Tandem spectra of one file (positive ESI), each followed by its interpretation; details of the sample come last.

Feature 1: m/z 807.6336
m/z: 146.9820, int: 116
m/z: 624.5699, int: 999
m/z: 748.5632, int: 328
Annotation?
Tentatively the lipid SM 40:2;O2 (C45H89N2O6P, [M+Na]+). Estimated probability 0.51. Elutes at 1340 s.
Peak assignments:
146.9820: C2H5NaO4P+
748.5632: C42H80NNaO6P+

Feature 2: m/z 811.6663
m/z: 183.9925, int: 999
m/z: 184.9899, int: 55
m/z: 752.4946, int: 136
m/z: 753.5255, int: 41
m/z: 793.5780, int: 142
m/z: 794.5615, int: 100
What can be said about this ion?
Probably SM 42:3;O2, C47H91N2O6P, as [M+H]+. This scan alone may not settle the call. Estimated probability 0.76. Elutes at 1332 s.
Peak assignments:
183.9925: C7H5O4P+•

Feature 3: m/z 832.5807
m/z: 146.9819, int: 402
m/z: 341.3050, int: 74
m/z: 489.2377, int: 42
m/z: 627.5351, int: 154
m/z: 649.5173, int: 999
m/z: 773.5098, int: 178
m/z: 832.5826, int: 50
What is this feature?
Tentatively the lipid PC 38:4 (C46H84NO8P, [M+Na]+). Estimated probability 0.50. Elutes at 1245 s.
Peak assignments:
146.9819: C2H5NaO4P+
341.3050: C21H41O3+
489.2377: C25H39NaO6P+
773.5098: C43H75NaO8P+
832.5826: precursor

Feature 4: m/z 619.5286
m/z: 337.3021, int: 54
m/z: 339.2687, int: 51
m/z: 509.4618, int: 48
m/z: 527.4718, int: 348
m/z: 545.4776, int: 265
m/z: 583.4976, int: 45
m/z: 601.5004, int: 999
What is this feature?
Ion formula probably C39H71O5+. This scan alone may not settle the call. Much of the strong signal is not assigned to this ion. Elutes at 1348 s.

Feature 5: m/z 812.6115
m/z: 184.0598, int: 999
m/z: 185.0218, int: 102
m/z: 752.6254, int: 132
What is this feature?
Tentatively the lipid PC 38:3 (C46H86NO8P, [M+H]+). This scan alone may not settle the call. Estimated probability 0.54. Elutes at 1257 s.
Peak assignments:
184.0598: C8H10NO4+
185.0218: C4H10O6P+

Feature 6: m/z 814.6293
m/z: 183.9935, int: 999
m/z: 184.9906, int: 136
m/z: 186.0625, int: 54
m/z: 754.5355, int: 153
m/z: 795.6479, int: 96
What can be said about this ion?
Ion formula probably C46H89NO8P+. This scan alone may not settle the call. Elutes at 1329 s.

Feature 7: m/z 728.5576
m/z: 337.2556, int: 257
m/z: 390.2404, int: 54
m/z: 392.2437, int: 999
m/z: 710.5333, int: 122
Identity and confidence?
Ion formula probably C41H79NO7P+. Elutes at 1334 s.

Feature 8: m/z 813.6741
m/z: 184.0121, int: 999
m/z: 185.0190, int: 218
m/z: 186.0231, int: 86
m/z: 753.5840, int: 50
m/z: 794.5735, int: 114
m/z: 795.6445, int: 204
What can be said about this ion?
Ion formula probably C47H92N2O6P+. The selected precursor is its M+2 isotope peak. Elutes at 1350 s.

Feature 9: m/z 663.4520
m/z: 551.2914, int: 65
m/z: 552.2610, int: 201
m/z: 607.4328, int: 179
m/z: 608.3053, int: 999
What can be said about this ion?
Composition C42H64O4P+; not identified further. This scan alone may not settle the call. Much of the strong signal is not assigned to this ion. Elutes at 1270 s.

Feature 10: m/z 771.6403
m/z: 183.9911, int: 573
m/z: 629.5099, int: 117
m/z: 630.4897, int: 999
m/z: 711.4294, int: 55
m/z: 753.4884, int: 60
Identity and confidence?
Ion formula probably C44H88N2O6P+. This scan alone may not settle the call. Elutes at 1301 s.

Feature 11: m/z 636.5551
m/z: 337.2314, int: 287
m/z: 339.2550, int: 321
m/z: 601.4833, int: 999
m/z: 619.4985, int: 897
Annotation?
Ion formula probably C39H74NO5+. Much of the strong signal is not assigned to this ion. Elutes at 1344 s.

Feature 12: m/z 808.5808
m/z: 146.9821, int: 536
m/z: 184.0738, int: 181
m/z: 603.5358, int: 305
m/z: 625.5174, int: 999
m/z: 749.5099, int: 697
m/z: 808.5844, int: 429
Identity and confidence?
Ion formula probably C44H84NNaO8P+. Estimated probability 0.64. Elutes at 1274 s.
Peak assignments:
146.9821: C2H5NaO4P+
603.5358: C39H71O4+
749.5099: C41H75NaO8P+
808.5844: precursor

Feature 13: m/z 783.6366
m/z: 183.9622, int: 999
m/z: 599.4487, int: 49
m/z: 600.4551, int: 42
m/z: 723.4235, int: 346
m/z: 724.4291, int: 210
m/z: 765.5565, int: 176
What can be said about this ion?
Ion formula probably C45H88N2O6P+. This scan alone may not settle the call. Much of the strong signal is not assigned to this ion. Elutes at 1246 s.

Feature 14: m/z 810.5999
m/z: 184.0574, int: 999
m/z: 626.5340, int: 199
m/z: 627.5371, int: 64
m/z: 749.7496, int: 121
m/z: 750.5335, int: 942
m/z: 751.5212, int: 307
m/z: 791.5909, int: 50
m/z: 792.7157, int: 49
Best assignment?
Ion formula probably C46H85NO8P+. Elutes at 1267 s.

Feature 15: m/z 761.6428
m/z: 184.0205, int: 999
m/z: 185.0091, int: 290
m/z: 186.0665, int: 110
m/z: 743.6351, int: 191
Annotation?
Ion formula probably C43H88N2O6P+. The selected precursor is its M+2 isotope peak. Elutes at 1326 s.

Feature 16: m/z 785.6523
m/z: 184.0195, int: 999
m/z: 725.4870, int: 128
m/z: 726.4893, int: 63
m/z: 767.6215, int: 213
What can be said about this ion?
Ion formula probably C45H90N2O6P+. Elutes at 1321 s.

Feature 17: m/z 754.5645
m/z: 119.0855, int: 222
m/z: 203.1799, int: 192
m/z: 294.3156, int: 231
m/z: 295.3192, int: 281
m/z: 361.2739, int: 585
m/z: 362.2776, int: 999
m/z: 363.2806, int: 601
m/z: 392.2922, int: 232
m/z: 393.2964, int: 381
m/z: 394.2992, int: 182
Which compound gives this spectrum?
By mass alone: 119.0855 C9H11+. Elutes at 1311 s.

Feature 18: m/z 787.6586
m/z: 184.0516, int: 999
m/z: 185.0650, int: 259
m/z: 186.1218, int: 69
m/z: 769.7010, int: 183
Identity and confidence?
Tentatively the lipid SM 40:2;O2 (C45H89N2O6P, [M+H]+). The selected precursor is its M+2 isotope peak. Estimated probability 0.53. Elutes at 1346 s.

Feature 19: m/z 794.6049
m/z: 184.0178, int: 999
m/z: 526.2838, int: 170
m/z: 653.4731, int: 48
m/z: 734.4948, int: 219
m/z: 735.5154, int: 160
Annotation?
Ion formula probably C46H85NO7P+. This scan alone may not settle the call. Much of the strong signal is not assigned to this ion. Elutes at 1296 s.

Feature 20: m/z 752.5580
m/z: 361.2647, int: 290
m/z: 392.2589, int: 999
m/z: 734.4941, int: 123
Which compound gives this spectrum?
Tentatively the lipid PE O-38:5 (C43H78NO7P, [M+H]+). Estimated probability 0.70. Elutes at 1309 s.
Peak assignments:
392.2589: C26H34NO2+

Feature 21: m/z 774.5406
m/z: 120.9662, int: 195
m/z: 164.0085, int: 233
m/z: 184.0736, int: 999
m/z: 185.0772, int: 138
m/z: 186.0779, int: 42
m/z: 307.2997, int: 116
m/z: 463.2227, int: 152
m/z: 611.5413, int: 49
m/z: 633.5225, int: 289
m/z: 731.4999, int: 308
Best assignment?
Ion formula probably C43H78NNaO7P+. This scan alone may not settle the call. Estimated probability 0.76. Elutes at 1313 s.
Peak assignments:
164.0085: C2H8NNaO4P+
307.2997: C21H39O+
463.2227: C23H37NaO6P+
611.5413: C41H71O3+
731.4999: C41H73NaO7P+

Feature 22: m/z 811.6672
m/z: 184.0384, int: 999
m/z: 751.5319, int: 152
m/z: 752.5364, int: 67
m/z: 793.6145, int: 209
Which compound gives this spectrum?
C47H92N2O6P+; most likely C47H91N2O6P as [M+H]+. No structure assigned. This scan alone may not settle the call. Estimated probability 0.75. Elutes at 1354 s.
Peak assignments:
184.0384: C11H6NO2+

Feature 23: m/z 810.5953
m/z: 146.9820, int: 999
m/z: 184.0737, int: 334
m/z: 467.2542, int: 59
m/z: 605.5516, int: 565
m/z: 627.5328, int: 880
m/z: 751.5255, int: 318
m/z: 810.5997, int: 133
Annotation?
Ion formula probably C44H86NNaO8P+. This scan alone may not settle the call. Estimated probability 0.84. Elutes at 1326 s.
Peak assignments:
146.9820: C2H5NaO4P+
467.2542: C23H41NaO6P+
605.5516: C39H73O4+
751.5255: C41H77NaO8P+
810.5997: precursor

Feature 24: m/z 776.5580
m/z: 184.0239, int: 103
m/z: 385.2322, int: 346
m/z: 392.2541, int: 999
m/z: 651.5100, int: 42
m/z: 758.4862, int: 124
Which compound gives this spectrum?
Composition C45H79NO7P+; not identified further. This scan alone may not settle the call. Elutes at 1288 s.

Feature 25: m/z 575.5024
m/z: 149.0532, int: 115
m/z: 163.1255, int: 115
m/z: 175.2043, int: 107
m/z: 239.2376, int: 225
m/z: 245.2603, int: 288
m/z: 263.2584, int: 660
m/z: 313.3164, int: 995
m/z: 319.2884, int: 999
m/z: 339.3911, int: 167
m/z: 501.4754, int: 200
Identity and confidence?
Composition C37H67O4+; not identified further. This scan alone may not settle the call. Much of the strong signal is not assigned to this ion. Elutes at 1342 s.

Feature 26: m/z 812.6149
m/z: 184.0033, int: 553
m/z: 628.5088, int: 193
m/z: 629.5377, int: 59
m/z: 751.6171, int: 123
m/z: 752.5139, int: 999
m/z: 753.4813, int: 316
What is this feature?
Ion formula probably C46H87NO8P+. Much of the strong signal is not assigned to this ion. Elutes at 1321 s.

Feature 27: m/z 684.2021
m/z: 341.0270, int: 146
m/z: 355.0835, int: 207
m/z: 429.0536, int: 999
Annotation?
Likely siloxane background ion. This scan alone may not settle the call. Estimated probability 0.93. Elutes at 1298 s.

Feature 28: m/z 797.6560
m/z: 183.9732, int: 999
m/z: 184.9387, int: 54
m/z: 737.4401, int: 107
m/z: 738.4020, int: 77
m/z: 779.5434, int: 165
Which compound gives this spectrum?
Ion formula probably C46H90N2O6P+. This scan alone may not settle the call. Much of the strong signal is not assigned to this ion. Elutes at 1298 s.

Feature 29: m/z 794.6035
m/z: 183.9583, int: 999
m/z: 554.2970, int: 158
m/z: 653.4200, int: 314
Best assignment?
Ion formula probably C46H85NO7P+. Much of the strong signal is not assigned to this ion. Elutes at 1264 s.

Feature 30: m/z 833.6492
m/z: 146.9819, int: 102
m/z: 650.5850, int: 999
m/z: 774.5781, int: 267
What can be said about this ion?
C47H91N2NaO6P+; most likely C47H91N2O6P as [M+Na]+. No structure assigned. Likely class: Sphingolipids. Estimated probability 0.82. Elutes at 1348 s.
Peak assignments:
146.9819: C2H5NaO4P+
774.5781: C44H82NNaO6P+

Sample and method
Mass spectrometer: LTQ Velos ETD
Study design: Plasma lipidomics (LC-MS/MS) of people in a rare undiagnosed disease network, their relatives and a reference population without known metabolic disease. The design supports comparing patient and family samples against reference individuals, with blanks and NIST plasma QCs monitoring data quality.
Run type: pooled QC
Method: LC-MS/MS lipidomics positive mode
Dataset: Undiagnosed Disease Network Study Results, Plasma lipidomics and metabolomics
